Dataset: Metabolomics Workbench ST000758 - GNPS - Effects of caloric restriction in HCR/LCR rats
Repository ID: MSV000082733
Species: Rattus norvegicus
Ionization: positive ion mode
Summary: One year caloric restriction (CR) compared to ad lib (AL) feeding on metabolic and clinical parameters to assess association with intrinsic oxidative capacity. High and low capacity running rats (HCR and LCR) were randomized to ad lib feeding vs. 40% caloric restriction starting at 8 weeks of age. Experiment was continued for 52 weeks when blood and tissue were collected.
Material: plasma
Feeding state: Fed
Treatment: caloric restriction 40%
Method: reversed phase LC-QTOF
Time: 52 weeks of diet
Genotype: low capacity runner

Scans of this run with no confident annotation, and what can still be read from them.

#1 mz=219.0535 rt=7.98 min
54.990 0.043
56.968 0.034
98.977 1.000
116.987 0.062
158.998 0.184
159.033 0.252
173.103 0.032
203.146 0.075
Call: Likely metal adduct ion. (p = 0.60)

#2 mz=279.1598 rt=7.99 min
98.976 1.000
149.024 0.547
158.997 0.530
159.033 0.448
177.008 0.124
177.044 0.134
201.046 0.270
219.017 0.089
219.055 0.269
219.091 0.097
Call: Reads as calcium adduct ion (CaC10H27N2O4+). (p = 0.73)

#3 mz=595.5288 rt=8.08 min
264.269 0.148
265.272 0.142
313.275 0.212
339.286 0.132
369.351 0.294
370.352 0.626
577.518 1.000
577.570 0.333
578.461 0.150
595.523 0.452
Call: Ion formula probably C37H71O5+.

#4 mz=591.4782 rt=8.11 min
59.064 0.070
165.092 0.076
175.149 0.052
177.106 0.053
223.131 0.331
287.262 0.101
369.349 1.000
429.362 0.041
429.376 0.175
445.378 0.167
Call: Composition C40H63O3+; not identified further. A better scan would help confirm this.

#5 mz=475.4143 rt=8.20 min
107.050 0.469 C7H7O+
121.066 0.031
149.060 0.759 C9H9O2+
163.113 0.260 C11H15O+
167.071 0.359 C9H11O3+
205.121 0.087
205.129 0.044
363.166 0.045
419.351 1.000 C27H47O3+ (loss of C4H8)
475.414 0.512 C31H55O3+ (precursor)
Call: Tentatively octadecyl 3-(3-tert-butyl-4-hydroxyphenyl)propanoate, CCCCCCCCCCCCCCCCCCOC(=O)CCc1ccc(O)c(C(C)(C)C)c1 or a related isomer (C31H54O3, [M+H]+). Class: Fatty Acyls. (p = 0.58).
Candidates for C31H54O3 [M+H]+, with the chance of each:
- 0.58 octadecyl 3-(3-tert-butyl-4-hydroxyphenyl)propanoate, CCCCCCCCCCCCCCCCCCOC(=O)CCc1ccc(O)c(C(C)(C)C)c1
- 0.06 tetradecyl 3-(3,5-ditert-butyl-4-hydroxyphenyl)propanoate, CCCCCCCCCCCCCCOC(=O)CCc1cc(C(C)(C)C)c(O)c(C(C)(C)C)c1
- 0.04 octadecan-2-yl 3-(3-tert-butyl-4-hydroxyphenyl)propanoate, CCCCCCCCCCCCCCCCC(C)OC(=O)CCc1ccc(O)c(C(C)(C)C)c1
- 0.04 octadecyl 3-(2-tert-butyl-4-hydroxyphenyl)propanoate, CCCCCCCCCCCCCCCCCCOC(=O)CCc1ccc(O)cc1C(C)(C)C
- 0.28 none of these

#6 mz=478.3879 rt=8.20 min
88.113 1.000 C5H14N+
418.823 0.050
427.326 0.104
427.826 0.163
478.392 0.553 C29H52NO4+ (precursor)
Call: Ion formula probably C29H52NO4+. A better scan would help confirm this. (p = 0.86)

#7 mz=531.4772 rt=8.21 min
105.002 0.031
107.050 0.223 C7H7O+
121.059 0.045
149.061 0.706 C9H9O2+
163.113 0.196
167.069 0.267
205.124 0.117 C13H17O2+
419.354 0.998 C27H47O3+
475.409 1.000
531.474 0.358 C35H63O3+ (precursor)
Call: Ion formula probably C35H63O3+. Class: Fatty Acyls. (p = 0.90)

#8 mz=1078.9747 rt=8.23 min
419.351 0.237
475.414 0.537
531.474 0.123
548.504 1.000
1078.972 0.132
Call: Ion formula probably C70H128NO6+. This ion alone may not settle the call. Some main peaks are unassigned, so the spectrum may be mixed.

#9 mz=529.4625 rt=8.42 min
147.045 0.120 C9H7O2+
165.055 0.196 C9H9O3+
203.106 0.103 C13H15O2+
219.176 0.027 C15H23O+
221.119 0.228 C13H17O3+
235.171 0.030 C15H23O2+
259.169 0.292 C17H23O2+
277.178 0.041
473.396 0.130
529.459 1.000 C35H61O3+ (precursor)
Call: Tentatively CCCCCCCCCCCCCCCCCCOC(=O)C=Cc1cc(C(C)(C)C)c(O)c(C(C)(C)C)c1 or a related isomer (C35H60O3, [M+H]+). (p = 0.67).
Candidates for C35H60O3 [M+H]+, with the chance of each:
- 0.67 CCCCCCCCCCCCCCCCCCOC(=O)C=Cc1cc(C(C)(C)C)c(O)c(C(C)(C)C)c1
- 0.33 none of these

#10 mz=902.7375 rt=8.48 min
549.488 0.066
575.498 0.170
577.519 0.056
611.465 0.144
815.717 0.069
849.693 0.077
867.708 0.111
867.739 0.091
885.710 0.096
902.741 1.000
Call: Ion formula probably C55H98NO8+. What was isolated is the M+2 isotope of that ion.

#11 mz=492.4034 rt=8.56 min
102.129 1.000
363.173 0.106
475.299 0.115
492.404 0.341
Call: Ion formula probably C30H54NO4+. A better scan would help confirm this. (p = 0.79)

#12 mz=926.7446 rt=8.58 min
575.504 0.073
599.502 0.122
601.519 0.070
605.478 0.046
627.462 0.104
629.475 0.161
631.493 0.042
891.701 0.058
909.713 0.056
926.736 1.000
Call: No formula scored well. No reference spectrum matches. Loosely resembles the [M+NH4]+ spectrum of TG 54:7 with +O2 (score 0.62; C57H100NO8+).

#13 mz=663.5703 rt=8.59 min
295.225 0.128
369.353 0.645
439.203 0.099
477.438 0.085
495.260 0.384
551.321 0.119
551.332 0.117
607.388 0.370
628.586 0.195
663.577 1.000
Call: Ion formula probably C45H75O3+. This ion alone may not settle the call.

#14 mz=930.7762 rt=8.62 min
491.376 0.030 C30H51O5+
601.520 0.158 C39H69O4+
613.481 0.191 C39H65O5+
615.497 0.136 C39H67O5+
771.612 0.147 C48H83O7+
795.639 0.025
877.731 0.081 C57H97O6+ (loss of 2 H2O + NH3)
895.736 0.325 C57H99O7+ (loss of H2O + NH3)
913.751 0.035 C57H101O8+ (loss of NH3)
930.775 1.000 C57H104NO8+ (precursor)
Call: Ion C57H104NO8+, likely [M+NH4]+ of C57H100O8; structure open. Class: Glycerolipids. (p = 0.94)

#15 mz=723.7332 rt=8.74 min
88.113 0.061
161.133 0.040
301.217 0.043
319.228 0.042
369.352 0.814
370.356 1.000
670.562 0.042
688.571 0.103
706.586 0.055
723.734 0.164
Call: Low-mass fragments fit 88.113 C5H14N+. Formula candidates: C46H95N2O3+ 0.49. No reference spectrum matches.

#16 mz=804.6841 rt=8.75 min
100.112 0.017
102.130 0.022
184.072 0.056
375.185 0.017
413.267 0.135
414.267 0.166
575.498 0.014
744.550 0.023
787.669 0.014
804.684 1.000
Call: Low-mass fragments fit 100.112 C6H14N+. No formula scored well. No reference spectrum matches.

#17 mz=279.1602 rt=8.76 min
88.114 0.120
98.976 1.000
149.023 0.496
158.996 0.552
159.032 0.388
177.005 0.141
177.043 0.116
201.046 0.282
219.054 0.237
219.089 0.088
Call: Reads as calcium adduct ion (CaC10H27N2O4+). (p = 0.73)

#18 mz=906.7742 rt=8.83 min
277.215 0.029 C18H29O2+
491.377 0.054
577.520 0.263 C37H69O4+
589.482 0.231 C37H65O5+
615.499 0.272
747.614 0.198 C46H83O7+
853.725 0.052 C55H97O6+ (loss of 2 H2O + NH3)
871.734 0.296
889.707 0.024
906.775 1.000 C55H104NO8+ (precursor)
Call: Composition C55H104NO8+; not identified further. Class: Glycerolipids. (p = 0.99)

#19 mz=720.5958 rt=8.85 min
317.212 0.046 C20H29O3+
335.220 0.088
369.352 1.000 C27H45+
579.532 0.084
703.561 0.142
720.591 0.326 C47H78NO4+ (precursor)
Call: Tentatively CCCCCC(O)C=CC1C(=O)C=CC1CC=CCCCC(=O)OC1CCC2(C)C(=CCC3C2CCC2(C)C(C(C)CCCC(C)C)CCC32)C1 (C47H74O4, [M+NH4]+). (p = 0.70).
Candidates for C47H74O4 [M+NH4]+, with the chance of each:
- 0.70 CCCCCC(O)C=CC1C(=O)C=CC1CC=CCCCC(=O)OC1CCC2(C)C(=CCC3C2CCC2(C)C(C(C)CCCC(C)C)CCC32)C1
- 0.30 none of these

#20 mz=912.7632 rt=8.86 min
597.484 0.151
599.502 0.073 C39H67O4+
877.725 1.000 C57H97O6+ (loss of H2O + NH3)
Call: Ion formula probably C57H102NO7+.

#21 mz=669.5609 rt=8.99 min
147.117 0.033
161.133 0.035
301.216 0.100 C20H29O2+
367.335 0.048 C27H43+
369.353 0.966 C27H45+
669.560 1.000 C47H73O2+ (precursor)
Call: Tentatively CC(C=CC1=C(C)CCCC1(C)C)=CC=CC(C)=CC(=O)OC1CCC2(C)C(=CCC3C2CCC2(C)C(C(C)CCCC(C)C)CCC32)C1 or a related isomer (C47H72O2, [M+H]+). (p = 0.51).
Candidates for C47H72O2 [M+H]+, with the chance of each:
- 0.13 CC(C=CC1=C(C)CCCC1(C)C)=CC=CC(C)=CC(=O)OC1CCC2(C)C(=CCC3C2CCC2(C)C(C(C)CCCC(C)C)CCC32)C1
- 0.11 CC(C=CC1=C(C)CCCC1(C)C)=CC=CC(C)=CC(=O)OC1CCC2(C)C(=CCC3C4CC(C(C)CCCC(C)C)CC4(C)CCC32)C1
- 0.76 none of these

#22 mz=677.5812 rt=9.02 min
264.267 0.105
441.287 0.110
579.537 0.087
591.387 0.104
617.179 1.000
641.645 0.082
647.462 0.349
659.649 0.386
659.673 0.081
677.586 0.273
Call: Ion formula probably C41H77N2O5+. This ion alone may not settle the call. Some main peaks are unassigned, so the spectrum may be mixed.

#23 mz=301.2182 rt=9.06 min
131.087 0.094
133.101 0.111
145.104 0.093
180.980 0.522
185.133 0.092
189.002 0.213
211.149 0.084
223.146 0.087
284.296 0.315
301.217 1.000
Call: Low-mass fragments fit 131.087 C10H11+. No formula scored well. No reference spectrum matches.

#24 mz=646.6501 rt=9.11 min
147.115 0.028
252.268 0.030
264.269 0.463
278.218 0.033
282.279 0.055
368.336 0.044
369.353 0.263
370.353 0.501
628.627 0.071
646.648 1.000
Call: Ion formula probably C43H84NO2+.

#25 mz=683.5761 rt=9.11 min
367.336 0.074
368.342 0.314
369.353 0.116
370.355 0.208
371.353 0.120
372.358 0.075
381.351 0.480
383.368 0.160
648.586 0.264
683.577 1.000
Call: Tentatively CCC=CCC=CCC=CCC=CCC=CCCCC(=O)OC1CCC2(C)C(=CCC3C2CCC2(C)C(C(C)C=CC(C)C(C)C)CCC32)C1 or a related isomer (C48H74O2, [M+H]+).

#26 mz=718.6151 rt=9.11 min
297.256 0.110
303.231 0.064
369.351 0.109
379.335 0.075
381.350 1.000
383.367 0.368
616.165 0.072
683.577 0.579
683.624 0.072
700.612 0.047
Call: Ion C48H80NO3+, likely [M+NH4]+ of C48H76O3; structure open.

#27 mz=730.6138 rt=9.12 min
327.231 0.035
369.352 1.000 C27H45+
695.577 0.122 C49H75O2+ (loss of H2O + NH3)
730.610 0.249 C49H80NO3+ (precursor)
Call: Likely the lipid CE 22:6;O (C49H76O3, [M+NH4]+). (p = 0.85)

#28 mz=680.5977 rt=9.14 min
161.134 0.038
277.217 0.042 C18H29O2+
367.337 0.145 C27H43+
369.352 1.000 C27H45+
495.267 0.057
551.330 0.086
607.395 0.101
645.559 0.353 C45H73O2+ (loss of H2O + NH3)
663.454 0.268
Call: Ion C45H78NO3+, likely [M+NH4]+ of C45H74O3; structure open. (p = 0.99)

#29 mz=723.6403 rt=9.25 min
59.063 0.108
281.284 0.027 C19H37O+
360.353 0.302 C24H44N2+•
370.354 0.049
640.631 0.513 C43H80N2O+•
663.432 0.036
706.519 0.024
706.598 0.016
723.637 1.000 C47H83N2O3+ (precursor)
Call: Ion formula probably C47H83N2O3+. This ion alone may not settle the call. (p = 0.85)

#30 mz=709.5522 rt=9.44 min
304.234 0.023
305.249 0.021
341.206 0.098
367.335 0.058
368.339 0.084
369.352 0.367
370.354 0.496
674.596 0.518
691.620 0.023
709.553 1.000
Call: Composition C47H74NaO3+; not identified further. This ion alone may not settle the call.

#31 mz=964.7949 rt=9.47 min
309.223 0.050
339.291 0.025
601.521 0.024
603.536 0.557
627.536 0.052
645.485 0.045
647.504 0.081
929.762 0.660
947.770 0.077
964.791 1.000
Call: Losses from the precursor: NH3 to 947.770, H2O + NH3 to 929.762. No formula scored well. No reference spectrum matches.

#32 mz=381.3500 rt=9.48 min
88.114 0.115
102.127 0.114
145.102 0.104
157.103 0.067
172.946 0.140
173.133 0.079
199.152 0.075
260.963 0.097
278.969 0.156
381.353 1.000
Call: Ion formula probably C28H45+. A better scan would help confirm this.

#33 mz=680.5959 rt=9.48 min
277.218 0.116 C18H29O2+
295.228 0.323 C18H31O3+
369.353 1.000 C27H45+
663.453 0.072
663.572 0.537 C45H75O3+ (loss of NH3)
Call: Tentatively CCCc1oc(CCCCCCCCC(=O)OC2CCC3(C)C(=CCC4C3CCC3(C)C(C(C)CCCC(C)C)CCC43)C2)c(C)c1C or a related isomer (C45H74O3, [M+NH4]+). Class: Steroids and steroid derivatives. (p = 0.53).
Candidates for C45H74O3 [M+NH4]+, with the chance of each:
- 0.14 CCCCCc1oc(CCCCCCC(=O)OC2CCC3(C)C(=CCC4C3CCC3(C)C(C(C)CCCC(C)C)CCC43)C2)c(C)c1C
- 0.10 CCCc1oc(CCCCCCCCC(=O)OC2CCC3(C)C(=CCC4C3CCC3(C)C(C(C)CCCC(C)C)CCC43)C2)c(C)c1C
- 0.76 none of these

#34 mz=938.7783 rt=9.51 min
577.519 0.248 C37H69O4+
603.536 0.091 C39H71O4+
617.514 0.075 C39H69O5+
637.481 0.047 C41H65O5+
639.499 0.097 C41H67O5+
641.522 0.041
665.513 0.062 C43H69O5+
903.745 0.180 C59H99O6+ (loss of H2O + NH3)
921.750 0.433
938.782 1.000 C59H104NO7+ (precursor)
Call: Ion formula probably C59H104NO7+. (p = 0.89)
